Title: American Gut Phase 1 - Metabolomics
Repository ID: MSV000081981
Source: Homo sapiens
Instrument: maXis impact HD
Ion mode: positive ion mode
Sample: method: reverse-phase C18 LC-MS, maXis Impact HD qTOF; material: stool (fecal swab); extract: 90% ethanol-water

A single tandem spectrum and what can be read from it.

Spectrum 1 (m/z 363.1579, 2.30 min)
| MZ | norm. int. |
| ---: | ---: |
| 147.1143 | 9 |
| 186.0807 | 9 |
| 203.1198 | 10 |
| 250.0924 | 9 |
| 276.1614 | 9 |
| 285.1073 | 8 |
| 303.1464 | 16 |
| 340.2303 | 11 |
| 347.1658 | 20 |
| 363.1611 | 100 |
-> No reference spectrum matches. No confident formula.
